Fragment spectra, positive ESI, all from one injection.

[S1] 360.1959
79.0541 <168> = C6H7+
103.0542 <612> = C8H7+
105.0697 <45> = C8H9+
107.0491 <371> = C7H7O+
121.0648 <59> = C8H9O+
131.0492 <327> = C9H7O+
212.1438 <999> = C15H18N+
360.1960 <622> = C24H26NO2+ (precursor)
Annotation: Tentative composition C24H26NO2+. Estimated probability 0.53. Eluted at 445 s.

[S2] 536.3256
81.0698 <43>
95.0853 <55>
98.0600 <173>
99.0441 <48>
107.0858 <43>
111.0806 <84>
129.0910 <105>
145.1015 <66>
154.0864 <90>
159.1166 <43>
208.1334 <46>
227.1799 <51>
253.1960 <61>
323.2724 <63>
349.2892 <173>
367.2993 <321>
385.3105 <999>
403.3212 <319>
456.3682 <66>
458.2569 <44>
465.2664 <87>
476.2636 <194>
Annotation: Composition C26H50NO8S+; not identified further. Eluted at 445 s.

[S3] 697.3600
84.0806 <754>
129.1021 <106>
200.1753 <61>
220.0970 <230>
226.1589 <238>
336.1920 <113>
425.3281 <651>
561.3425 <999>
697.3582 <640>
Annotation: Low-mass fragments fit 129.1021 C6H13N2O+, 84.0806 C5H10N+. Possible markers: 84.0806 (lysine or pipecolate immonium). No confident formula. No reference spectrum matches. Eluted at 445 s.

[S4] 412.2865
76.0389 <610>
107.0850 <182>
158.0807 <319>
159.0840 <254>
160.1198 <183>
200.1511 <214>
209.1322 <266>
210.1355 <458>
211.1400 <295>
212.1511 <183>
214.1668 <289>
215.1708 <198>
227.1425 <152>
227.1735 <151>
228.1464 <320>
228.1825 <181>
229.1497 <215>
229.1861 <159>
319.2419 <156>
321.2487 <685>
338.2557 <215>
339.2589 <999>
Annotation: Composition C26H38NO3+; not identified further. A better scan would help confirm this. Much of the strong signal is not assigned to this ion. Eluted at 448 s.

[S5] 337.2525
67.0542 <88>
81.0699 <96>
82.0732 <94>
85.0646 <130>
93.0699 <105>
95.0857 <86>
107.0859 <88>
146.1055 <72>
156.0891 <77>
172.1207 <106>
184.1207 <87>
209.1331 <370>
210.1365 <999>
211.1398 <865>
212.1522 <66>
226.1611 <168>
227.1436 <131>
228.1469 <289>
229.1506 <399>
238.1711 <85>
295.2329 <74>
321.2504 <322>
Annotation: Tentative composition C24H33O+. A better scan would help confirm this. Much of the strong signal is not assigned to this ion. Eluted at 448 s.

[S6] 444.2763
81.0700 <175> = C6H9+
93.0700 <135> = C7H9+
95.0492 <154> = C6H7O+
95.0856 <106> = C7H11+
98.0602 <845> = C5H8NO+
105.0701 <122> = C8H9+
107.0857 <129> = C8H11+
110.0966 <177> = C7H12N+
119.0857 <114> = C9H11+
121.1014 <94> = C9H13+
128.1072 <136> = C7H14NO+
133.1014 <128> = C10H13+
143.0859 <102> = C11H11+
145.1015 <195> = C11H13+
147.1172 <107> = C11H15+
154.0865 <300> = C8H12NO2+
157.1015 <150> = C12H13+
159.1172 <128> = C12H15+
171.1174 <93> = C13H15+
180.1387 <185> = C11H18NO+
208.1338 <236> = C12H18NO2+
444.2751 <999> = C26H38NO5+ (precursor)
Annotation: [M+H-H2O]+ of C26H39NO6; a weak lead is CC(=O)OC(C)C=CC(=O)NC1CC(C)C(CC=C(C)C=CC2CC3(CCO2)CO3)OC1C or something close to it. Estimated probability 0.51. Eluted at 451 s.
Possible structures (probability): 23% CC(=O)OC(C)C=CC(=O)NC1CC(C)C(CC=C(C)C=CC2CC3(CCO2)CO3)OC1C as [M+H-H2O]+ | 4% CC(=O)OC(C)C=CC(=O)NC1CC(C)C(CC=C(C)CCC2OCCC3(CO3)C2O)OC1C as [M+H-2H2O]+ | 73% something else

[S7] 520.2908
98.0600 <862> = C5H8NO+
99.0440 <302> = C5H7O2+
110.0964 <670> = C7H12N+
119.0855 <159> = C9H11+
128.1069 <892> = C7H14NO+
131.0855 <145> = C10H11+
133.1011 <159> = C10H13+
141.0546 <165> = C7H9O3+
143.0856 <146> = C11H11+
145.1012 <176> = C11H13+
154.0862 <999> = C8H12NO2+
157.1012 <227> = C12H13+
159.1169 <171> = C12H15+
171.1169 <154> = C13H15+
180.1385 <239> = C11H18NO+
185.1326 <133> = C14H17+
208.1332 <363> = C12H18NO2+
268.1545 <611> = C14H22NO4+
327.1957 <140> = C21H27O3+
362.2328 <193> = C21H32NO4+
442.2587 <296> = C26H36NO5+ (C2H6O3 lost)
460.2687 <631> = C26H38NO6+ (C2H4O2 lost)
Annotation: [M+H]+ of C28H41NO8; a weak lead is CC(=O)OC(C)C=CC(=O)NC1CC(C)C(CC=C(C)C=CC2OC(CC=O)CC3(CO3)C2O)OC1C or something close to it. Estimated probability 0.51. Eluted at 455 s.
Possible structures (probability): 20% Thailanstatin D, CC(=O)OC(C)C=CC(=O)NC1CC(C)C(CC=C(C)C=CC2CC3(CO3)CC(CC(=O)O)O2)OC1C as [M+H]+ | 4% CC(=O)OC(C)C=CC(=O)NC1CC(C)C(CC=C(C)C=CC2OC(CC(=O)O)CC(CO)C2O)OC1C as [M+H-H2O]+ | 4% CC(=O)OC(C)C=CC(=O)NC1CC(C)C(CC=C(C)C=CC2OC(CC=O)CC3(CO3)C2O)OC1C as [M+H]+ | 72% something else

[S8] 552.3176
81.0335 <79> = C5H5O+
93.0699 <72> = C7H9+
98.0600 <581> = C5H8NO+
99.0441 <101> = C5H7O2+
107.0855 <85> = C8H11+
110.0965 <164> = C7H12N+
119.0856 <86> = C9H11+
128.1070 <202> = C7H14NO+
145.1013 <84> = C11H13+
147.1169 <89> = C11H15+
150.0915 <79> = C9H12NO+
154.0863 <426> = C8H12NO2+
159.1170 <100> = C12H15+
161.1326 <92> = C12H17+
180.1386 <164> = C11H18NO+
208.1335 <210> = C12H18NO2+
282.1709 <182> = C15H24NO4+
316.2279 <640> = C20H30NO2+
398.2694 <103> = C25H36NO3+
442.2596 <191> = C26H36NO5+
460.2697 <295> = C26H38NO6+ (C3H8O3 lost)
478.2801 <999> = C26H40NO7+ (C3H6O2 lost)
Annotation: Likely formula C29H45NO9 ([M+H]+, ion C29H46NO9+). Estimated probability 0.83. Eluted at 456 s.

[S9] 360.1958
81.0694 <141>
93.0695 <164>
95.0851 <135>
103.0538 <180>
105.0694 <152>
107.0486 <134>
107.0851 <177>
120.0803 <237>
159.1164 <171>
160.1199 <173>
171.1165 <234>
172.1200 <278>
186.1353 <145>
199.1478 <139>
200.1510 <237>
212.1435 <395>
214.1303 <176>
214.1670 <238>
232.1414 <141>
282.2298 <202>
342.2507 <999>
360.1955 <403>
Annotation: Low-mass fragments fit 171.1165 C13H15+, 159.1164 C12H15+, 120.0803 C8H10N+, 107.0851 C8H11+, 105.0694 C8H9+, 103.0538 C8H7+, 95.0851 C7H11+, 93.0695 C7H9+, 81.0694 C6H9+. Possible markers: 120.0803 (phenylalanine immonium). No confident formula. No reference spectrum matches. Eluted at 457 s.

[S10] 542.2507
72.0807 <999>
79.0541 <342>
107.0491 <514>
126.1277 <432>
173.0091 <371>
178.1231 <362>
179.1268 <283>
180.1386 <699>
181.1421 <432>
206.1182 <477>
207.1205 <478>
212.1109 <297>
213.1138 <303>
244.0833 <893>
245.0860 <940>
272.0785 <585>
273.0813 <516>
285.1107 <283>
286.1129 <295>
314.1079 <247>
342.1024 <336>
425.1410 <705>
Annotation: Tentative composition C27H41ClNO8+. A better scan would help confirm this. Eluted at 461 s.

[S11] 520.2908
81.0335 <105> = C5H5O+
93.0699 <117> = C7H9+
95.0491 <102> = C6H7O+
98.0601 <999> = C5H8NO+
99.0440 <200> = C5H7O2+
110.0965 <342> = C7H12N+
119.0856 <128> = C9H11+
128.1070 <433> = C7H14NO+
131.0856 <124> = C10H11+
133.1013 <136> = C10H13+
145.1013 <156> = C11H13+
154.0863 <697> = C8H12NO2+
157.1013 <112> = C12H13+
159.1170 <127> = C12H15+
180.1385 <163> = C11H18NO+
208.1334 <232> = C12H18NO2+
268.1548 <105> = C14H22NO4+
282.1708 <112> = C15H24NO4+
428.2440 <117> = C25H34NO5+ (C3H8O3 lost)
442.2594 <178> = C26H36NO5+ (C2H6O3 lost)
446.2538 <939> = C25H36NO6+ (C3H6O2 lost)
460.2693 <519> = C26H38NO6+ (C2H4O2 lost)
Annotation: [M+H]+ of C28H41NO8; a weak lead is CC(=O)OC(C)C=CC(=O)NC1CC(C)C(CC=C(C)C=CC2OC(CC=O)CC3(CO3)C2O)OC1C or something close to it. Estimated probability 0.51. Eluted at 464 s.
Possible structures (probability): 20% Thailanstatin D, CC(=O)OC(C)C=CC(=O)NC1CC(C)C(CC=C(C)C=CC2CC3(CO3)CC(CC(=O)O)O2)OC1C as [M+H]+ | 4% CC(=O)OC(C)C=CC(=O)NC1CC(C)C(CC=C(C)C=CC2OC(CC(=O)O)CC(CO)C2O)OC1C as [M+H-H2O]+ | 4% CC(=O)OC(C)C=CC(=O)NC1CC(C)C(CC=C(C)C=CC2OC(CC=O)CC3(CO3)C2O)OC1C as [M+H]+ | 72% something else

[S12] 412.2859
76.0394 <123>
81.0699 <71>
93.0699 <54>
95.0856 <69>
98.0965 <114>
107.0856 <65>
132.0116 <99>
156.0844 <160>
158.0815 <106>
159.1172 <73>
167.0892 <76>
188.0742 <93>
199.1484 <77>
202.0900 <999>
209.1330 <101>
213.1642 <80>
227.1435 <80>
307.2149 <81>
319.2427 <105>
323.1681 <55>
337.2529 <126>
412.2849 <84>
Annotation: Tentative composition C26H38NO3+. This ion alone may not settle the call. Much of the strong signal is not assigned to this ion. Eluted at 466 s.

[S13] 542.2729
84.0805 <46> = C5H10N+
98.0596 <107> = C5H8NO+
126.1272 <215> = C8H16N+
127.1307 <86>
138.1273 <55> = C9H16N+
208.1330 <41> = C12H18NO2+
350.2090 <103> = C21H29NNaO2+
368.2203 <46> = C21H31NNaO3+
385.2002 <47>
394.1982 <44> = C22H29NNaO4+
406.2540 <43>
412.2100 <872> = C22H31NNaO5+
420.2514 <123> = C25H35NNaO3+
438.2621 <141> = C25H37NNaO4+
454.2563 <53> = C25H37NNaO5+ (C3H4O3 lost)
460.2693 <97> = C26H38NO6+ (C2H3NaO2 lost)
482.2515 <679> = C26H37NNaO6+ (C2H4O2 lost)
542.2722 <999> = C28H41NNaO8+ (precursor)
Annotation: [M+Na]+ of C28H41NO8; a weak lead is Thailanstatin D, CC(=O)OC(C)C=CC(=O)NC1CC(C)C(CC=C(C)C=CC2CC3(CO3)CC(CC(=O)O)O2)OC1C or something close to it. Estimated probability 0.50. Eluted at 467 s.
Possible structures for C28H41NO8 [M+Na]+ (probability): 12% Thailanstatin D, CC(=O)OC(C)C=CC(=O)NC1CC(C)C(CC=C(C)C=CC2CC3(CO3)CC(CC(=O)O)O2)OC1C | 5% CC(=O)OC(C)C=CC(=O)NC1CC(C)C(CC=C(C)C=CC2OC(CC=O)CC3(CO3)C2O)OC1C | 5% Spliceostatin D, C=C1CC(CC(=O)O)OC(C=CC(C)=CCC2OC(C)C(NC(=O)C=CC(C)OC(C)=O)CC2C)C1O | 78% something else

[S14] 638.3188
84.0807 <999> = C5H10N+
85.0840 <132>
98.0600 <57> = C5H8NO+
127.0867 <133> = C6H11N2O+
128.0705 <105> = C6H10NO2+
129.1029 <57> = C6H13N2O+
136.0395 <62> = C7H6NO2+
152.1072 <278> = C9H14NO+
206.0819 <65> = C11H12NO3+
223.1086 <240> = C11H15N2O3+
235.1084 <72> = C12H15N2O3+
276.1041 <77>
277.1064 <76> = C15H17O5+
320.0937 <104>
321.0952 <93>
351.2041 <257>
374.2095 <113>
385.1563 <221> = C24H21N2O3+
386.1603 <367>
487.2209 <387>
502.2467 <73>
502.3076 <132> = C31H40N3O3+
Annotation: Likely formula C33H43N5O8 ([M+H]+, ion C33H44N5O8+). A better scan would help confirm this. Estimated probability 0.78. Eluted at 468 s.

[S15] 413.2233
144.0807 <46> = C10H10N+
146.0600 <237> = C9H8NO+
188.0707 <325> = C11H10NO2+
226.1592 <999> = C16H20N+
413.2227 <69> = C27H29N2O2+ (precursor)
Annotation: Likely formula C27H28N2O2 ([M+H]+, ion C27H29N2O2+). Estimated probability 0.71. Eluted at 476 s.
Possible structures for C27H28N2O2 [M+H]+ (probability): 16% O=C(O)C(Cc1c[nH]c2ccccc12)NCCCC(c1ccccc1)c1ccccc1 (in silico) | 84% something else

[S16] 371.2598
81.0698 <588> = C6H9+
93.0698 <316> = C7H9+
95.0854 <515> = C7H11+
105.0699 <385> = C8H9+
107.0855 <407> = C8H11+
119.0855 <297> = C9H11+
121.1013 <325> = C9H13+
131.0855 <285> = C10H11+
143.0857 <298> = C11H11+
144.0811 <491>
145.1015 <532> = C11H13+
157.1014 <697> = C12H13+
159.1172 <718> = C12H15+
171.1173 <345> = C13H15+
183.1171 <361> = C14H15+
197.1330 <513> = C15H17+
199.1487 <292> = C15H19+
211.1487 <646> = C16H19+
225.1646 <591> = C17H21+
252.1880 <443> = C19H24+•
353.2491 <999>
371.2599 <907> = C24H35O3+ (precursor)
Annotation: Likely formula C24H38O5 ([M+H-2H2O]+, ion C24H35O3+). Likely class: Steroids and steroid derivatives. Estimated probability 0.76. Eluted at 479 s.
Possible structures for C24H38O5 [M+H-2H2O]+ (probability): 12% CC(CCC(=O)O)C1CCC2C3C(=CC(O)C12C)C1(C)CCC(O)CC1CC3O | 10% CC(CCC(=O)O)C1CCC2C3C(=O)C(O)C4CC(O)CCC4(C)C3CCC12C | 3% CC(CCC(=O)O)C1CCC2C3C(O)C=C4CC(O)CCC4(C)C3C(O)CC12C | 75% something else

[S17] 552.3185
81.0335 <115> = C5H5O+
98.0600 <533> = C5H8NO+
99.0440 <148> = C5H7O2+
110.0964 <217> = C7H12N+
128.1070 <260> = C7H14NO+
141.0546 <110> = C7H9O3+
145.1012 <88> = C11H13+
147.1169 <100> = C11H15+
154.0863 <493> = C8H12NO2+
159.1169 <114> = C12H15+
161.1325 <93> = C12H17+
180.1385 <172> = C11H18NO+
185.1327 <82> = C14H17+
208.1334 <198> = C12H18NO2+
268.1546 <249> = C14H22NO4+
298.2167 <96> = C20H28NO+
316.2275 <714> = C20H30NO2+
390.2650 <84> = C23H36NO4+
442.2590 <258> = C26H36NO5+
448.3055 <200> = C26H42NO5+
474.2846 <235> = C27H40NO6+ (C2H6O3 lost)
492.2949 <999> = C27H42NO7+ (C2H4O2 lost)
Annotation: [M+H]+ of C29H45NO9; a weak lead is COC(=O)CC1CC(C)(O)C(O)C(C=CC(C)=CCC2OC(C)C(NC(=O)C=CC(C)OC(C)=O)CC2C)O1 or something close to it. Estimated probability 0.51. Eluted at 480 s.

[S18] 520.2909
81.0698 <115> = C6H9+
93.0697 <152> = C7H9+
95.0490 <318> = C6H7O+
95.0854 <119> = C7H11+
98.0600 <719> = C5H8NO+
99.0439 <199> = C5H7O2+
110.0963 <392> = C7H12N+
119.0854 <108> = C9H11+
128.1069 <470> = C7H14NO+
145.1011 <108> = C11H13+
154.0862 <908> = C8H12NO2+
157.1010 <133> = C12H13+
159.1169 <145> = C12H15+
173.1327 <135> = C13H17+
180.1385 <258> = C11H18NO+
199.1483 <128> = C15H19+
208.1334 <274> = C12H18NO2+
268.1547 <451> = C14H22NO4+
306.2072 <262> = C18H28NO3+
362.2328 <212> = C21H32NO4+
442.2596 <443> = C26H36NO5+ (C2H6O3 lost)
460.2693 <999> = C26H38NO6+ (C2H4O2 lost)
Annotation: [M+H]+ of C28H41NO8; a weak lead is CC(=O)OC(C)C=CC(=O)NC1CC(C)C(CC=C(C)C=CC2OC(CC=O)CC3(CO3)C2O)OC1C or something close to it. Estimated probability 0.51. Eluted at 483 s.
Possible structures (probability): 20% Thailanstatin D, CC(=O)OC(C)C=CC(=O)NC1CC(C)C(CC=C(C)C=CC2CC3(CO3)CC(CC(=O)O)O2)OC1C as [M+H]+ | 4% CC(=O)OC(C)C=CC(=O)NC1CC(C)C(CC=C(C)C=CC2OC(CC(=O)O)CC(CO)C2O)OC1C as [M+H-H2O]+ | 4% CC(=O)OC(C)C=CC(=O)NC1CC(C)C(CC=C(C)C=CC2OC(CC=O)CC3(CO3)C2O)OC1C as [M+H]+ | 72% something else

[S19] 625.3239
84.0809 <359> = C5H10N+
129.1025 <76> = C6H13N2O+
208.1702 <381> = C13H22NO+
220.0976 <86> = C12H14NO3+
225.1967 <999> = C13H25N2O+
260.1284 <49> = C15H18NO3+
489.3058 <46> = C26H41N4O5+
Annotation: Tentative composition C33H45N4O8+. Estimated probability 0.53. Eluted at 484 s.

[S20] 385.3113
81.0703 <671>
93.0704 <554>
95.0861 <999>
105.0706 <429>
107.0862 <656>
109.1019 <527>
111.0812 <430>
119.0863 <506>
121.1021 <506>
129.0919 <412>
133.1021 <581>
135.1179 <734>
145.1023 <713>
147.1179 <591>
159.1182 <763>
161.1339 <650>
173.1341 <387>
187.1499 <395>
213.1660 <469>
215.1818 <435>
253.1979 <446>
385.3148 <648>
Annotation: Low-mass fragments fit 95.0861 C7H11+, 93.0704 C7H9+, 81.0703 C6H9+. No confident formula. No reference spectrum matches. Eluted at 485 s.

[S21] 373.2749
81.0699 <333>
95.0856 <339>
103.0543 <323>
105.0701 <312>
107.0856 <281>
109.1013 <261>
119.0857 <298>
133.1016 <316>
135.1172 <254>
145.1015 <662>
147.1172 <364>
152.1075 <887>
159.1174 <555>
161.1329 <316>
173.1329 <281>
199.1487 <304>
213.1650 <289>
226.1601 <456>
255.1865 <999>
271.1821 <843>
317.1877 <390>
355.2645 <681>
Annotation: Precursor loses H2O to 355.2645. Low-mass fragments fit 173.1329 C13H17+, 161.1329 C12H17+, 159.1174 C12H15+, 152.1075 C9H14NO+, 147.1172 C11H15+, 145.1015 C11H13+, 135.1172 C10H15+, 133.1016 C10H13+, 119.0857 C9H11+, 109.1013 C8H13+, 107.0856 C8H11+, 105.0701 C8H9+, 103.0543 C8H7+, 95.0856 C7H11+, 81.0699 C6H9+. No confident formula. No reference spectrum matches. Eluted at 486 s.

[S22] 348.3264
69.0698 <185> = C5H9+
72.0807 <57> = C4H10N+
81.0699 <68> = C6H9+
86.0964 <66> = C5H12N+
91.0542 <999> = C7H7+
93.0700 <54> = C7H9+
95.0857 <57> = C7H11+
97.1009 <62> = C7H13+
107.0856 <53> = C8H11+
115.0758 <64>
133.1011 <105> = C10H13+
137.0233 <72>
147.1172 <92> = C11H15+
161.1327 <56> = C12H17+
163.1483 <59> = C12H19+
175.1485 <66> = C13H19+
204.1755 <183> = C14H22N+
217.1956 <59> = C16H25+
250.1808 <53>
256.2643 <266> = C16H34NO+ (C7H8 lost)
276.1972 <165>
348.3289 <279> = C23H42NO+ (precursor)
Annotation: Likely formula C23H42NO ([M]+, ion C23H42NO+). Likely class: Benzene and substituted derivatives. Estimated probability 0.82. Eluted at 488 s.

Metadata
Source: Burkholderia
Acquired on: Orbitrap ID-X
Study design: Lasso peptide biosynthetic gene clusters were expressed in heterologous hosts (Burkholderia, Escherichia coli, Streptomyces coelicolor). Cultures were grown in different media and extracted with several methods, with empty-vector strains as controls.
Medium: 2S4G
Method: Orbitrap ID-X LC-MS/MS
Extract: butanol
Study: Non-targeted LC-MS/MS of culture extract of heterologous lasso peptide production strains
